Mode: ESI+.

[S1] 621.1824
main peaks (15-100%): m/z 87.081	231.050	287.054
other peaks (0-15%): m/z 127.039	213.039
Best ion formula, uncertain: C29H33O15+. Estimated probability 0.66. Elutes at 341 s.
Peaks:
  m/z 87.081 C5H11O+
  m/z 127.039 C6H7O3+
  m/z 213.039 C9H9O6+
  m/z 231.050 C9H11O7+
  m/z 287.054 C15H11O6+

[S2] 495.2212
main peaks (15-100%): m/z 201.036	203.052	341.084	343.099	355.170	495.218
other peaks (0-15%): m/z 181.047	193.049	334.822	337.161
Best ion formula, uncertain: C23H36NaO10+. A better scan would help confirm this. Estimated probability 0.85. Elutes at 343 s.
Peaks:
  m/z 181.047 C7H10NaO4+
  m/z 193.049 C10H9O4+
  m/z 201.036 C6H10NaO6+
  m/z 203.052 C6H12NaO6+
  m/z 337.161 C16H26NaO6+ (loss of C7H10O4)
  m/z 341.084 C13H18NaO9+ (loss of C10H18O)
  m/z 343.099 C13H20NaO9+ (loss of C10H16O)
  m/z 495.218 precursor

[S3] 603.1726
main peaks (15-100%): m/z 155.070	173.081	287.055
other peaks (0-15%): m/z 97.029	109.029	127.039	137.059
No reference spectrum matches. Ranked ion formulas (unconfirmed): C29H31O14+ 0.64. If right, neutral C29H30O14, [M+H]+. If C29H31O14+: fragments: 287.055 C15H11O6+, 173.081 C8H13O4+, 155.070 C8H11O3+, 137.059 C8H9O2+, 127.039 C6H7O3+, 109.029 C6H5O2+, 97.029 C5H5O2+. Elutes at 351 s.

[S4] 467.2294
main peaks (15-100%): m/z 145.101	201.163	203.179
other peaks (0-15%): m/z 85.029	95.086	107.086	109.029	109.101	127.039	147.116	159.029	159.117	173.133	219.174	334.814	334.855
Best ion formula, uncertain: C24H35O9+. A better scan would help confirm this. Estimated probability 0.83. Elutes at 352 s.
Peaks:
  m/z 85.029 C4H5O2+
  m/z 95.086 C7H11+
  m/z 107.086 C8H11+
  m/z 109.029 C6H5O2+
  m/z 109.101 C8H13+
  m/z 127.039 C6H7O3+
  m/z 145.101 C11H13+
  m/z 147.116 C11H15+
  m/z 159.029 C6H7O5+
  m/z 159.117 C12H15+
  m/z 173.133 C13H17+
  m/z 201.163 C15H21+
  m/z 203.179 C15H23+
  m/z 219.174 C15H23O+

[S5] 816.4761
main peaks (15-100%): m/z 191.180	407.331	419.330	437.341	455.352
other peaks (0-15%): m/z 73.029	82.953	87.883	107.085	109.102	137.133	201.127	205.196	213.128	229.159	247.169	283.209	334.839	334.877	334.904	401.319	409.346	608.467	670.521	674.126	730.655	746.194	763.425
Best ion formula, uncertain: C41H70NO15+. Estimated probability 0.61. Elutes at 358 s.
Peaks:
  m/z 73.029 C3H5O2+
  m/z 107.085 C8H11+
  m/z 109.102 C8H13+
  m/z 137.133 C10H17+
  m/z 191.180 C14H23+
  m/z 201.127 C14H17O+
  m/z 205.196 C15H25+
  m/z 213.128 C15H17O+
  m/z 229.159 C16H21O+
  m/z 247.169 C16H23O2+
  m/z 401.319 C30H41+
  m/z 407.331 C29H43O+
  m/z 409.346 C29H45O+
  m/z 419.330 C30H43O+
  m/z 437.341 C30H45O2+
  m/z 455.352 C30H47O3+
  m/z 608.467 C39H62NO4+
  m/z 763.425 C41H63O13+ (loss of 2 H2O + NH3)

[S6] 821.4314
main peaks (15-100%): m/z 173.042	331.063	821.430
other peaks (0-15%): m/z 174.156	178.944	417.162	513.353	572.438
Best ion formula, uncertain: C41H66NaO15+. Estimated probability 0.84. Elutes at 358 s.
Peaks:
  m/z 173.042 C5H10NaO5+
  m/z 178.944 CNaO9+
  m/z 331.063 C11H16NaO10+
  m/z 513.353 C30H50NaO5+
  m/z 821.430 precursor

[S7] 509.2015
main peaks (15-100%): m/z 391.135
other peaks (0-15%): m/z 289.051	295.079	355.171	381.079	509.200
Ion formula C25H33O11+; adduct and structure open. A better scan would help confirm this. Elutes at 365 s.

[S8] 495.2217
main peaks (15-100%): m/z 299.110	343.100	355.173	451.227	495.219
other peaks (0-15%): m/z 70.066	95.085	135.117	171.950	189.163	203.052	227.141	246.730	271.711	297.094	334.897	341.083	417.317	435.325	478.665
Best ion formula, uncertain: C23H36NaO10+. A better scan would help confirm this. Estimated probability 0.57. Elutes at 375 s.
Peaks:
  m/z 95.085 C7H11+
  m/z 135.117 C10H15+
  m/z 203.052 C6H12NaO6+
  m/z 227.141 C14H20NaO+
  m/z 297.094 C12H18NaO7+ (loss of C11H18O3)
  m/z 299.110 C12H20NaO7+ (loss of C11H16O3)
  m/z 341.083 C13H18NaO9+ (loss of C10H18O)
  m/z 343.100 C13H20NaO9+ (loss of C10H16O)
  m/z 355.173 C16H28NaO7+ (loss of C7H8O3)
  m/z 495.219 precursor

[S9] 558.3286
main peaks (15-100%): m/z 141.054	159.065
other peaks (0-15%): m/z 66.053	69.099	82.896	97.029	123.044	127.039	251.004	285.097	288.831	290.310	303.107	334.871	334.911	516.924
Ion C28H48NO10+, likely [M+NH4]+ of C28H44O10; structure open. A better scan would help confirm this. Estimated probability 0.87. Elutes at 381 s.
Peaks:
  m/z 97.029 C5H5O2+
  m/z 123.044 C7H7O2+
  m/z 127.039 C6H7O3+
  m/z 141.054 C7H9O3+
  m/z 159.065 C7H11O4+
  m/z 251.004 C7H7O10+
  m/z 285.097 C13H17O7+
  m/z 303.107 C13H19O8+

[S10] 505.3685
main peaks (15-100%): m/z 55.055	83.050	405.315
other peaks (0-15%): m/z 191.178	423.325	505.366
Best ion formula, uncertain: C34H49O3+. This ion alone may not settle the call. Estimated probability 0.88. Elutes at 381 s.
Peaks:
  m/z 55.055 C4H7+
  m/z 83.050 C5H7O+
  m/z 405.315 C29H41O+ (loss of C5H8O2)
  m/z 423.325 C29H43O2+ (loss of C5H6O)
  m/z 505.366 precursor

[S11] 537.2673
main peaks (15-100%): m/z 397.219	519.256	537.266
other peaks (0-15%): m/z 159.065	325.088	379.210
Best ion formula, uncertain: C26H42NaO10+. Estimated probability 0.89. Elutes at 383 s.
Ranked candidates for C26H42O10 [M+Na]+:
  Albopilosin j, CC1C(=O)C23C(O)CC4C(C)(COC5OC(CO)C(O)C(O)C5O)CCCC4(C)C2CC(O)C1C3O 15%
  not listed 85%
Peaks:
  m/z 159.065 C7H11O4+
  m/z 325.088 C13H18NaO8+
  m/z 397.219 C19H34NaO7+ (loss of C7H8O3)
  m/z 519.256 C26H40NaO9+ (loss of H2O)
  m/z 537.266 precursor

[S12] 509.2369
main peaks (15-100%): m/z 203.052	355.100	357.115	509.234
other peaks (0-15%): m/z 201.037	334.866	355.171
Ion C24H38NaO10+, likely [M+Na]+ of C24H38O10; structure open. A better scan would help confirm this. Estimated probability 0.88. Elutes at 387 s.
Peaks:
  m/z 201.037 C6H10NaO6+
  m/z 203.052 C6H12NaO6+
  m/z 355.100 C14H20NaO9+ (loss of C10H18O)
  m/z 357.115 C14H22NaO9+ (loss of C10H16O)
  m/z 509.234 precursor

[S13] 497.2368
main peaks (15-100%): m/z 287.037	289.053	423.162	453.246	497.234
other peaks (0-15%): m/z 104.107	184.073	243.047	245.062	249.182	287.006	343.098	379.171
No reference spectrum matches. Formula: undetermined. Losses from the precursor: CO2 to 453.246. Low-mass fragments fit 104.107 C5H14NO+. Elutes at 390 s.

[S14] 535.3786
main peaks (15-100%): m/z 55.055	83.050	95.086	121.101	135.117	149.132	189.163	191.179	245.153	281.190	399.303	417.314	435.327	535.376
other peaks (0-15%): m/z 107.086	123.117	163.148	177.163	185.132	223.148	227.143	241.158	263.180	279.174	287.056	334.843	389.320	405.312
Best ion formula, uncertain: C35H51O4+. Class: Prenol lipids. Estimated probability 0.89. Elutes at 396 s.
Peaks:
  m/z 55.055 C4H7+
  m/z 83.050 C5H7O+
  m/z 95.086 C7H11+
  m/z 107.086 C8H11+
  m/z 121.101 C9H13+
  m/z 123.117 C9H15+
  m/z 135.117 C10H15+
  m/z 149.132 C11H17+
  m/z 163.148 C12H19+
  m/z 177.163 C13H21+
  m/z 185.132 C14H17+
  m/z 191.179 C14H23+
  m/z 223.148 C17H19+
  m/z 227.143 C16H19O+
  m/z 241.158 C17H21O+
  m/z 245.153 C16H21O2+
  m/z 263.180 C20H23+
  m/z 279.174 C20H23O+
  m/z 281.190 C20H25O+
  m/z 389.320 C29H41+ (loss of C6H10O4)
  m/z 399.303 C30H39+ (loss of C5H12O4)
  m/z 417.314 C30H41O+ (loss of C5H10O3)
  m/z 435.327 C30H43O2+ (loss of C5H8O2)
  m/z 535.376 precursor

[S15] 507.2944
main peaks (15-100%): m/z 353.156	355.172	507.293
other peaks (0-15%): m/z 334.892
Best ion formula, uncertain: C28H43O8+. A better scan would help confirm this. Elutes at 398 s.

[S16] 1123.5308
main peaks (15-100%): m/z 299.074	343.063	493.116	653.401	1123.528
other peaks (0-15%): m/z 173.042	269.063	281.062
Tentatively Escin IIa, CC=C(C)C(=O)OC1C(OC(C)=O)C2(CO)C(O)CC3(C)C(=CCC4C5(C)CCC(OC6OC(C(=O)O)C(OC7OC(CO)C(O)C(O)C7O)C(O)C6OC6OCC(O)C(O)C6O)C(C)(CO)C5CCC43C)C2CC1(C)C or a related isomer (C54H84O23, [M+Na]+). Class: Prenol lipids. Estimated probability 0.52. Elutes at 400 s.
Ranked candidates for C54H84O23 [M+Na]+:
  Sodium aescinate, CC(=O)OC(C)C(C)C(=O)OCC12C3CC4(C)C(=CCC5C6(C)CCC(OC7OC(C(=O)O)C(OC8OC(CO)C(O)C(O)C8O)C(O)C7OC7OCC(O)C(O)C7O)C(C)(CO)C6CCC54C)C1CC(C)(C)C(O3)C2O 21%
  Escin IIa, CC=C(C)C(=O)OC1C(OC(C)=O)C2(CO)C(O)CC3(C)C(=CCC4C5(C)CCC(OC6OC(C(=O)O)C(OC7OC(CO)C(O)C(O)C7O)C(O)C6OC6OCC(O)C(O)C6O)C(C)(CO)C5CCC43C)C2CC1(C)C 8%
  Aesculioside IIIa, CC=C(C)C(=O)OC1C(O)C2(COC(C)=O)C(O)CC3(C)C(=CCC4C5(C)CCC(OC6OC(C(=O)O)C(O)C(OC7OC(CO)C(O)C7O)C6OC6OC(CO)C(O)C(O)C6O)C(C)(CO)C5CCC43C)C2CC1(C)C 6%
  not listed 65%
Peaks:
  m/z 173.042 C5H10NaO5+
  m/z 269.063 C10H14NaO7+
  m/z 281.062 C11H14NaO7+
  m/z 299.074 C11H16NaO8+
  m/z 343.063 C12H16NaO10+
  m/z 653.401 C37H58NaO8+
  m/z 1123.528 precursor

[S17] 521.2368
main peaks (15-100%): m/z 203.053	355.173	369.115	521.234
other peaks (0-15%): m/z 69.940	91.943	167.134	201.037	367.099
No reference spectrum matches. Ranked ion formulas (unconfirmed): C25H38NaO10+ 0.22. Elutes at 406 s.

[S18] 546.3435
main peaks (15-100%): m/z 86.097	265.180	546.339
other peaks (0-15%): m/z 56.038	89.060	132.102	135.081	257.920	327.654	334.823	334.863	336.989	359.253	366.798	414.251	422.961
Best ion formula, uncertain: C31H48NO7+. Estimated probability 0.68. Elutes at 409 s.
Peaks:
  m/z 86.097 C5H12N+
  m/z 132.102 C6H14NO2+
  m/z 135.081 C9H11O+
  m/z 265.180 C16H25O3+
  m/z 414.251 C21H36NO7+ (loss of C10H12)
  m/z 546.339 precursor

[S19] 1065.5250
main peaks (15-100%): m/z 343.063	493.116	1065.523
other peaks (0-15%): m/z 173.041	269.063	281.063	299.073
Ion C52H82NaO21+, likely [M+Na]+ of C52H82O21; structure open. Estimated probability 0.96. Elutes at 413 s.
Ranked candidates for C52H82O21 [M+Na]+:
  CC=C(C)C(=O)OC1CC(C)(C)CC2C3=CCC4C5(C)CCC(OC6OC(C(=O)O)C(O)C(OC7OCC(O)C(O)C7O)C6OC6OC(CO)C(O)C(O)C6O)C(C)(C)C5CCC4(C)C3(C)C(O)C(O)C12CO 14%
  not listed 86%
Peaks:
  m/z 173.041 C5H10NaO5+
  m/z 269.063 C10H14NaO7+
  m/z 281.063 C11H14NaO7+
  m/z 299.073 C11H16NaO8+
  m/z 343.063 C12H16NaO10+
  m/z 1065.523 precursor

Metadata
Organism or sample type: Eryngium yuccifolium
Instrument: Orbitrap Fusion
Setting: botanical garden, adult live plants
Material: flower
Title: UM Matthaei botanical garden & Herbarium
